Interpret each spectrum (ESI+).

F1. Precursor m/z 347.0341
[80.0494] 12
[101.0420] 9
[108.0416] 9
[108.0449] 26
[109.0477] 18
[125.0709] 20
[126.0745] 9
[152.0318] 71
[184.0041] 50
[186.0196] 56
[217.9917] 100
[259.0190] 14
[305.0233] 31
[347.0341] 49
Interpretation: By mass alone: 125.0709 C6H9N2O+, 108.0449 C6H6NO+, 80.0494 C5H6N+. No confident formula. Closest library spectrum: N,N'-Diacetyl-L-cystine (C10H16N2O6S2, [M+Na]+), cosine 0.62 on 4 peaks; too weak to name it. RT 6.8 min.

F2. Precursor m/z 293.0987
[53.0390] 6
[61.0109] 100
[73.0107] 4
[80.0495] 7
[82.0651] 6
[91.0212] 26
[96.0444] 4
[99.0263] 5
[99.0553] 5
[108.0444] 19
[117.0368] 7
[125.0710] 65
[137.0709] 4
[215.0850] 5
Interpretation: By mass alone: 125.0710 C6H9N2O+, 82.0651 C5H8N+, 80.0495 C5H6N+, 53.0390 C4H5+. No confident formula. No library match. RT 6.8 min.

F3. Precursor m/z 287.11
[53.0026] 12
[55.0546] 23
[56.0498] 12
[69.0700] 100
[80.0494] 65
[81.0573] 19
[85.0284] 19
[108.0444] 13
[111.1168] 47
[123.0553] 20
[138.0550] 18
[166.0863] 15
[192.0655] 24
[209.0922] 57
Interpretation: By mass alone: 166.0863 C9H12NO2+, 138.0550 C7H8NO2+, 123.0553 C6H7N2O+, 108.0444 C6H6NO+, 85.0284 C4H5O2+, 80.0494 C5H6N+, 69.0700 C5H9+, 56.0498 C3H6N+, 55.0546 C4H7+. No confident formula. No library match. RT 6.9 min.

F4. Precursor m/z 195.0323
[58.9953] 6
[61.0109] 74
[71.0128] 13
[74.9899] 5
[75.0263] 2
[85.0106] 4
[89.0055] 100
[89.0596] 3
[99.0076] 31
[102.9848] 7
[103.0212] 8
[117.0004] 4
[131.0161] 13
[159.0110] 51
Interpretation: By mass alone: 71.0128 C3H3O2+. No confident formula. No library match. RT 6.9 min.

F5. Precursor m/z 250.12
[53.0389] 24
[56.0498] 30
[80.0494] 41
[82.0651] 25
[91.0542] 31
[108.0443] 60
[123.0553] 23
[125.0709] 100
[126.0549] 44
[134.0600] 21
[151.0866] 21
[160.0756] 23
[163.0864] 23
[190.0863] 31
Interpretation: By mass alone: 163.0864 C9H11N2O+, 151.0866 C8H11N2O+, 126.0549 C6H8NO2+, 125.0709 C6H9N2O+, 123.0553 C6H7N2O+, 108.0443 C6H6NO+, 91.0542 C7H7+, 82.0651 C5H8N+, 80.0494 C5H6N+, 56.0498 C3H6N+, 53.0389 C4H5+. No confident formula. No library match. RT 6.9 min.

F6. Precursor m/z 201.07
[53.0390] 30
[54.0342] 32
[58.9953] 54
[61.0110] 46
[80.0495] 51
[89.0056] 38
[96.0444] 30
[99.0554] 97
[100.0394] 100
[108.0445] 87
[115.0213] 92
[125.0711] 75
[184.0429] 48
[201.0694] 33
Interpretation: By mass alone: 125.0711 C6H9N2O+, 108.0445 C6H6NO+, 100.0394 C4H6NO2+, 99.0554 C4H7N2O+, 96.0444 C5H6NO+, 80.0495 C5H6N+, 54.0342 C3H4N+, 53.0390 C4H5+. No confident formula. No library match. RT 6.9 min.

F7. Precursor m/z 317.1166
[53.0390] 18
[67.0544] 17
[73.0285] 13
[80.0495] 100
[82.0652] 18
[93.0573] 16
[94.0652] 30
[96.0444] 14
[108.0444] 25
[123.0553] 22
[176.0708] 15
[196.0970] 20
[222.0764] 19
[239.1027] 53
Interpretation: By mass alone: 123.0553 C6H7N2O+, 108.0444 C6H6NO+, 96.0444 C5H6NO+, 94.0652 C6H8N+, 82.0652 C5H8N+, 80.0495 C5H6N+, 73.0285 C3H5O2+, 67.0544 C5H7+, 53.0390 C4H5+. No confident formula. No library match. RT 6.9 min.

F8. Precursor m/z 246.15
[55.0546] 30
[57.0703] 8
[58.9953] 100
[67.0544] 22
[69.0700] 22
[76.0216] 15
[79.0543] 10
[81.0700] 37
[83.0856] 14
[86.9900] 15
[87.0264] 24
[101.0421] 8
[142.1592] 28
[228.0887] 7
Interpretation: By mass alone: 83.0856 C6H11+, 81.0700 C6H9+, 79.0543 C6H7+, 69.0700 C5H9+, 67.0544 C5H7+, 57.0703 C4H9+, 55.0546 C4H7+. No confident formula. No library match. RT 6.9 min.

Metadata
Acquired on: Q Exactive
Sample: run type: standard; method: MS/MS fragmentation, positive mode; material: metabolite standard mixture 3 (sugars, organic acids, phosphates, nucleotides)
Data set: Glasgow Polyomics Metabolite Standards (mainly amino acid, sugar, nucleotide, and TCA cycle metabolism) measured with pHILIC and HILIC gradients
